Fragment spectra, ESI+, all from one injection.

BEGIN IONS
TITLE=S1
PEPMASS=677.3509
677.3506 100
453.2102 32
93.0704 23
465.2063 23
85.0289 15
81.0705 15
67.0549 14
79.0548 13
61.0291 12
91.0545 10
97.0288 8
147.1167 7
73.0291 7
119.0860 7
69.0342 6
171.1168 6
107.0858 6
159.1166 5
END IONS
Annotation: Best ion formula, uncertain: C34H54NaO12+.
Peak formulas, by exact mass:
61.0291: C2H5O2+
67.0549: C5H7+
69.0342: C4H5O+
73.0291: C3H5O2+
79.0548: C6H7+
81.0705: C6H9+
85.0289: C4H5O2+
91.0545: C7H7+
93.0704: C7H9+
97.0288: C5H5O2+
107.0858: C8H11+
119.0860: C9H11+
147.1167: C11H15+
159.1166: C12H15+
171.1168: C13H15+
453.2102: C21H34NaO9+
677.3506: C34H54NaO12+ precursor

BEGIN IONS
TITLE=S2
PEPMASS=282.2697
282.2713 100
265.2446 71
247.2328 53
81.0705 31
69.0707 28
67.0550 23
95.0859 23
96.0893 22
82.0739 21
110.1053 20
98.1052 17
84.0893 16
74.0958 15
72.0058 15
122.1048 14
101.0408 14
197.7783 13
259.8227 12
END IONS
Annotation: Neutral losses: NH3 to 265.2446, H2O + NH3 to 247.2328. By mass alone: 81.0705 C6H9+.

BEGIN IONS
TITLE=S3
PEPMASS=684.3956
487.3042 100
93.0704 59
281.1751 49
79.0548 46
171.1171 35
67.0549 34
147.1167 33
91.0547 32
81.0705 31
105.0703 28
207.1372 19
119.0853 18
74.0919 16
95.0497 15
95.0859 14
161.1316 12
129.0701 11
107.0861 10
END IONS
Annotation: C35H58NO12+; most likely C35H54O12 as [M+NH4]+. No structure assigned.
Peak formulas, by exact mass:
67.0549: C5H7+
79.0548: C6H7+
81.0705: C6H9+
91.0547: C7H7+
93.0704: C7H9+
95.0497: C6H7O+
95.0859: C7H11+
105.0703: C8H9+
107.0861: C8H11+
119.0853: C9H11+
129.0701: C10H9+
147.1167: C11H15+
171.1171: C13H15+
281.1751: C16H25O4+

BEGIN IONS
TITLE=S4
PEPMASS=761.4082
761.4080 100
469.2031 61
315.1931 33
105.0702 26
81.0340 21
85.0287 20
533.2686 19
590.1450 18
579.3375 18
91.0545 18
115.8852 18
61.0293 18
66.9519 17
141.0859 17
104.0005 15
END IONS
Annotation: Best ion formula, uncertain: C39H62NaO13+.

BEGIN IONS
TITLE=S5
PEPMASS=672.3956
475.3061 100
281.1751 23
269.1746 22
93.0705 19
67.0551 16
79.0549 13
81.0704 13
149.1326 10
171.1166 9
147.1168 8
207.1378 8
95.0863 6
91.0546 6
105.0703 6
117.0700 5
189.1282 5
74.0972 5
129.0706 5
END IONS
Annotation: C34H58NO12+; most likely C34H54O12 as [M+NH4]+. No structure assigned.
Peak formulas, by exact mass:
67.0551: C5H7+
79.0549: C6H7+
81.0704: C6H9+
91.0546: C7H7+
93.0705: C7H9+
95.0863: C7H11+
105.0703: C8H9+
117.0700: C9H9+
129.0706: C10H9+
147.1168: C11H15+
149.1326: C11H17+
171.1166: C13H15+
189.1282: C13H17O+
207.1378: C13H19O2+
269.1746: C15H25O4+
281.1751: C16H25O4+
475.3061: C28H43O6+

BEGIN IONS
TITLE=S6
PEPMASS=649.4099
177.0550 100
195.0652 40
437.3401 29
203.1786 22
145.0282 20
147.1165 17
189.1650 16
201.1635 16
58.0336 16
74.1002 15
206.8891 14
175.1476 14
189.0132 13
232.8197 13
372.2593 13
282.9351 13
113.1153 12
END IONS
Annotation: C40H57O7+; most likely C40H56O7 as [M+H]+. No structure assigned.
Ranked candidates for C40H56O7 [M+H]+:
COc1cc(C=CC(=O)OC2C(O)CC3(C)C(CCC4(C)C3CC=C3C5C(C)C(C)CCC5(C(=O)O)CCC34C)C2(C)C)ccc1O 0.18
Eucalyptolic acid, COc1cc(C=CC(=O)OC2C(O)CC3(C)C(CCC4(C)C3CC=C3C5CC(C)(C)CCC5(C(=O)O)CCC34C)C2(C)C)ccc1O 0.14
3beta-Hydroxy-23-trans-ferulyloxyurs-12-en-28-oic acid, COc1cc(C=CC(=O)OCC2(C)C(O)CCC3(C)C2CCC2(C)C3CC=C3C4C(C)C(C)CCC4(C(=O)O)CCC32C)ccc1O 0.03
not listed 0.65
Peak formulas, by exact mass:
145.0282: C9H5O2+
147.1165: C11H15+
175.1476: C13H19+
177.0550: C10H9O3+
189.1650: C14H21+
195.0652: C10H11O4+
201.1635: C15H21+

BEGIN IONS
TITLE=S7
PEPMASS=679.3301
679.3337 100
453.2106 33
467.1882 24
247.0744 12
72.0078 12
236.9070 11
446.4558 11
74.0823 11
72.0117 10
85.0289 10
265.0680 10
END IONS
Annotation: Best ion formula, uncertain: C33H52NaO13+.

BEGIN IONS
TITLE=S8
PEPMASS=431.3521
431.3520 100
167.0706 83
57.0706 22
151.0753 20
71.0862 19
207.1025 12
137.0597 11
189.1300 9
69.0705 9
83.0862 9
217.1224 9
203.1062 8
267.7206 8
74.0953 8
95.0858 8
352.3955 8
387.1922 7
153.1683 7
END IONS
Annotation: Best ion formula, uncertain: C28H47O3+.
Peak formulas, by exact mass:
57.0706: C4H9+
69.0705: C5H9+
71.0862: C5H11+
83.0862: C6H11+
95.0858: C7H11+
137.0597: C8H9O2+
151.0753: C9H11O2+
167.0706: C9H11O3+
203.1062: C13H15O2+
207.1025: C12H15O3+
217.1224: C14H17O2+
431.3520: C28H47O3+ precursor
